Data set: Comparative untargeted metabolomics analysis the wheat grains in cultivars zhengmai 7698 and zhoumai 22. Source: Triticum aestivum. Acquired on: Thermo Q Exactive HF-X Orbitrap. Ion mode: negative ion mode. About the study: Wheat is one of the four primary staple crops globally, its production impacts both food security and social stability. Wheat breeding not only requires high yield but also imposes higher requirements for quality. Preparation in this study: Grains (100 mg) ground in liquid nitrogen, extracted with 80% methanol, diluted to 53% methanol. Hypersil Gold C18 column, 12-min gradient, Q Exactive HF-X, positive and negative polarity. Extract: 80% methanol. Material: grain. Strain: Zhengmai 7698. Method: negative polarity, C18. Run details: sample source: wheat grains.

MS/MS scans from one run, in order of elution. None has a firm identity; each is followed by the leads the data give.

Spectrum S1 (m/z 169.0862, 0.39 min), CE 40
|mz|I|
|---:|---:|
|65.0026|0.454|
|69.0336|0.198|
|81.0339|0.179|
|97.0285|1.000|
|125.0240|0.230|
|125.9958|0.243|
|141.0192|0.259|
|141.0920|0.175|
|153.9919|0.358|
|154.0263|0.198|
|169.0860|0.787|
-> Unassigned. The spectrum may be mixed.

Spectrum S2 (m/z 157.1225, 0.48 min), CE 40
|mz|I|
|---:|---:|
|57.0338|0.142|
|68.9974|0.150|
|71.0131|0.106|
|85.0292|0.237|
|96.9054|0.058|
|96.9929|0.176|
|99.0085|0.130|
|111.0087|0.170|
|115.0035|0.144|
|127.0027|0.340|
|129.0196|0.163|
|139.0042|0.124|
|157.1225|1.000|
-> No confident match or formula. The spectrum may be mixed.

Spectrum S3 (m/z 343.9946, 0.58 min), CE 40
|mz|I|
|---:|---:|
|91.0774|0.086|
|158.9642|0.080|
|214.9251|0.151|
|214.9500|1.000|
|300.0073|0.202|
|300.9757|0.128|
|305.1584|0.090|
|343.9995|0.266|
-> Likely inorganic or metal-containing ion.

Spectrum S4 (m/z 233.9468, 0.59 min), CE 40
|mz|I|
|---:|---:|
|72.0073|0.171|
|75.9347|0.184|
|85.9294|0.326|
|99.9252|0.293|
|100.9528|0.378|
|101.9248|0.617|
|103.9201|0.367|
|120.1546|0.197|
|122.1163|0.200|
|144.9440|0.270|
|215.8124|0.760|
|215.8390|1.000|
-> Likely inorganic or metal-containing ion. The spectrum may be mixed.

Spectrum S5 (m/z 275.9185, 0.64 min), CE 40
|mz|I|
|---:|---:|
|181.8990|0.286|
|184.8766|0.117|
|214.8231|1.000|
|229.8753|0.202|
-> Likely inorganic or metal-containing ion. The spectrum may be mixed.

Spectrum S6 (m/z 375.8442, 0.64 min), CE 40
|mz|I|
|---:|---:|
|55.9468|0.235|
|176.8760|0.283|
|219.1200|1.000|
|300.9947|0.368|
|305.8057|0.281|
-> Tentative composition C8H5Br2NNaO5-. Another ion of the same compound would help confirm this. Some main peaks are unassigned, so the spectrum may be mixed. The spectrum may be mixed.

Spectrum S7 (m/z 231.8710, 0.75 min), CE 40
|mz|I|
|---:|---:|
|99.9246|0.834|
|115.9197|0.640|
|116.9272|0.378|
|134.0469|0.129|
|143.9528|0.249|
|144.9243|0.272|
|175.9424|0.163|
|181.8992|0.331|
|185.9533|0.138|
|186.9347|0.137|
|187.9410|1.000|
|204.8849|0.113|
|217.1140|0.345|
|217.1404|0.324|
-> Likely inorganic or metal-containing ion. The spectrum may be mixed.

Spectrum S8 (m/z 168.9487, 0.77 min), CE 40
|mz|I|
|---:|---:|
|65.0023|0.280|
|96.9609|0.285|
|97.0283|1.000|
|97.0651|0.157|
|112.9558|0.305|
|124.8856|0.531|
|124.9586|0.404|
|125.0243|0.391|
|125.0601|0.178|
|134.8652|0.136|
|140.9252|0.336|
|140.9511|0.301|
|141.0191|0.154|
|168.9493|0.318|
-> Likely inorganic or metal-containing ion. The spectrum may be mixed.

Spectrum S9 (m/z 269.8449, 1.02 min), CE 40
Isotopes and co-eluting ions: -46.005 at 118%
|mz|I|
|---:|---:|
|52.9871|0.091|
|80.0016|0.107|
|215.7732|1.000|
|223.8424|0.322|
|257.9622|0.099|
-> Likely inorganic or metal-containing ion.

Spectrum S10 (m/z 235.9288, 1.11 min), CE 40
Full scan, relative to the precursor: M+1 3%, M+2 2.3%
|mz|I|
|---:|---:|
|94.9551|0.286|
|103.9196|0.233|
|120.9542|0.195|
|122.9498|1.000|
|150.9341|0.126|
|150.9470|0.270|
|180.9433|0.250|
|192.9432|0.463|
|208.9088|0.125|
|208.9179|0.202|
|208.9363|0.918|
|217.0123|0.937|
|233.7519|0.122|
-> Likely inorganic or metal-containing ion.

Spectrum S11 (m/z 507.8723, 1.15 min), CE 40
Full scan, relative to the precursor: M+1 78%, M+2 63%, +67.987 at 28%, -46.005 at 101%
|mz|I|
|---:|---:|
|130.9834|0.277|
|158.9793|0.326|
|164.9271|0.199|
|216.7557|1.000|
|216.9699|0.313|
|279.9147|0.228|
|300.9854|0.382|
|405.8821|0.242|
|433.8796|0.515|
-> Likely inorganic or metal-containing ion.

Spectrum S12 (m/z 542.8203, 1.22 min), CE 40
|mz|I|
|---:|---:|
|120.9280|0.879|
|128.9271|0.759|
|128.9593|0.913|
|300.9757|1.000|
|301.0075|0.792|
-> Likely inorganic or metal-containing ion.

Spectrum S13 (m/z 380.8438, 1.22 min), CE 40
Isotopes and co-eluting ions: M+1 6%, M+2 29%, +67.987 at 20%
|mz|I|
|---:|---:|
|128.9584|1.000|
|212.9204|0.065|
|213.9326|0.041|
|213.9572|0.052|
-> Likely inorganic or metal-containing ion.

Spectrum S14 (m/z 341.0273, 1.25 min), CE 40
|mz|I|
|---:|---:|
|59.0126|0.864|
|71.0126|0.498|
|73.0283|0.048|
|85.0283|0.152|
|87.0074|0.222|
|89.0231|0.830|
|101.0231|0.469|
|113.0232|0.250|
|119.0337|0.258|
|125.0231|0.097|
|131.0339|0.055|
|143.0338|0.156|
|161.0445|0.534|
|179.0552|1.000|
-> Unknown. The spectrum may be mixed.

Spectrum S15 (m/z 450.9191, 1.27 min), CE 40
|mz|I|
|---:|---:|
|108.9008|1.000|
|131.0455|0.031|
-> Likely inorganic or metal-containing ion. The spectrum may be mixed.

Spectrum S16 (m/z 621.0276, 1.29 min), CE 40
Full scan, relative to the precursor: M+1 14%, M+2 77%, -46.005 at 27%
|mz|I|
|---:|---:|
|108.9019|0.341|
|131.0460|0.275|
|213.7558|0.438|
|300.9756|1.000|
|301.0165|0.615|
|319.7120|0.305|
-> Likely inorganic or metal-containing ion.

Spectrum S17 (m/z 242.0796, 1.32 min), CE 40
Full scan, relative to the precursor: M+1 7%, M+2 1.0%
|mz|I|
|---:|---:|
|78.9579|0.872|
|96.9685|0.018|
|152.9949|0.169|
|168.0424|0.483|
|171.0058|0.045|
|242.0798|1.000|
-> Ranked ion formulas (unconfirmed): C7H17NO6P-, score 0.89. The first would be C7H18NO6P as [M-H]-. Under C7H17NO6P-: fragments: 171.0058 C3H8O6P-, 168.0424 C4H11NO4P-, 152.9949 C3H6O5P-, 78.9579 O3P-.

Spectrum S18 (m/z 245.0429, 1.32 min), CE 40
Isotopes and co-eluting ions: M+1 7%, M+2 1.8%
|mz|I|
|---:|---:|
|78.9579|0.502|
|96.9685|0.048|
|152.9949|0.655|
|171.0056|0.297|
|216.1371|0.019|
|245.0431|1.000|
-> Ranked ion formulas (unconfirmed): C6H14O8P-, score 0.89. The first would be C6H15O8P as [M-H]-. Under C6H14O8P-: fragment formulas: 171.0056 C3H8O6P-, 152.9949 C3H6O5P-, 96.9685 H2O4P-, 78.9579 O3P-.

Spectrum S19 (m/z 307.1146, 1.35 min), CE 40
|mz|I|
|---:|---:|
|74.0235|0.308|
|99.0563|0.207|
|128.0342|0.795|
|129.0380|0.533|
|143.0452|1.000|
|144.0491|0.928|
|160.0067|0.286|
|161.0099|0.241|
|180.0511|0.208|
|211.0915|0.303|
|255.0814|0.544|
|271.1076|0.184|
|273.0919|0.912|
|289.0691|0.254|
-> Likely formula C11H20N2O8 ([M-H]-, ion C11H19N2O8-).

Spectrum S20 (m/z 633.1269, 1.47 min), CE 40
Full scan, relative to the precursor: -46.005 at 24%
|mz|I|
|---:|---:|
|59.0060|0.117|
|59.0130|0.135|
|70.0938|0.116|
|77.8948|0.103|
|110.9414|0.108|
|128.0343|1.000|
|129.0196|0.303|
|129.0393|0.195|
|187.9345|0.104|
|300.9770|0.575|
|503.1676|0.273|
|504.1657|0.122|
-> No annotation.

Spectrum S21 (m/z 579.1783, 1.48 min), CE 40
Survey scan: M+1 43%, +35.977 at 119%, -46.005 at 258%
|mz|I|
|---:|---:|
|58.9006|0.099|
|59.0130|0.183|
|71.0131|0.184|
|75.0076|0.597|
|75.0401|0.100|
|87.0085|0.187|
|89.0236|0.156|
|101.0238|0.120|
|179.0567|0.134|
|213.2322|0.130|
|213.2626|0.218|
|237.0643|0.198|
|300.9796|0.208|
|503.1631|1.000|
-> Tentative composition C20H35O19-. Another ion of the same compound would help confirm this.

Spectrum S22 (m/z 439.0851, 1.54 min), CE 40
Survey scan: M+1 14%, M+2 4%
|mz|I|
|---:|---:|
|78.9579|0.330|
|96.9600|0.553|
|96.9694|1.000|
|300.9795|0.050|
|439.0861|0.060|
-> Ranked ion formulas (unconfirmed): C17H20N4O6PS-, score 0.08.

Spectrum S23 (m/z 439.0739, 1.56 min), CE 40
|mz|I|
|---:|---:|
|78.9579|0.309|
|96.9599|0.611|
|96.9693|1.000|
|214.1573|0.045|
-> Ranked ion formulas (unconfirmed): C19H20ClN2O6S-, score 0.09. The spectrum may be mixed.

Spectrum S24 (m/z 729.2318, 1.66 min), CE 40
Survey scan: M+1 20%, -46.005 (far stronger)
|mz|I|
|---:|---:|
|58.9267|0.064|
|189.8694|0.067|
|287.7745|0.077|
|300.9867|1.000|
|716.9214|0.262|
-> Ranked ion formulas (unconfirmed): C26H41N4O20-, score 0.10.

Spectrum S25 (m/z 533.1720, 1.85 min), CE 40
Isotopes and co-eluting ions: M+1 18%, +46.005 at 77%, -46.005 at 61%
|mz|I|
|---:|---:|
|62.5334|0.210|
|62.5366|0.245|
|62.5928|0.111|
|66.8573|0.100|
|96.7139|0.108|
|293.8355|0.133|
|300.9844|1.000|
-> Tentative composition C19H33O17-. Another ion of the same compound would help confirm this. Some main peaks are unassigned, so the spectrum may be mixed.

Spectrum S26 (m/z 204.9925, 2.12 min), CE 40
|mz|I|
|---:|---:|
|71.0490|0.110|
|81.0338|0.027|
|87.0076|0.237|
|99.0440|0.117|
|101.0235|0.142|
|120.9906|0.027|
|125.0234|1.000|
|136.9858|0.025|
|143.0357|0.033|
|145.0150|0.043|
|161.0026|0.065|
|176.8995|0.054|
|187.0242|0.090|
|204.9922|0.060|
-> Unknown. The spectrum may be mixed.

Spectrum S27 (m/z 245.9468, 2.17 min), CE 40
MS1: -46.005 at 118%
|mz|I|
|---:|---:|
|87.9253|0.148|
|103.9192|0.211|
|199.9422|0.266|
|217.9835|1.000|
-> Likely inorganic or metal-containing ion.

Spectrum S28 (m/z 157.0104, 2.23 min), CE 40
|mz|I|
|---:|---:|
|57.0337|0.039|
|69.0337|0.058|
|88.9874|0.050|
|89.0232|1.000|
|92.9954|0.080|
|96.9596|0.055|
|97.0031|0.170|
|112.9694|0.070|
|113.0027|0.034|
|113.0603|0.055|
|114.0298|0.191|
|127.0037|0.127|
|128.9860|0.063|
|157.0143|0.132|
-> No confident match or formula. The spectrum may be mixed.

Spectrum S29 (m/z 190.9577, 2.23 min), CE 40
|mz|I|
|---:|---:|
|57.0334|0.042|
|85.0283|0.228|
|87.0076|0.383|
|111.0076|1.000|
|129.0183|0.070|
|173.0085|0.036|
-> Ranked ion formulas (unconfirmed): C5H4O4PS-, score 0.11. The spectrum may be mixed.
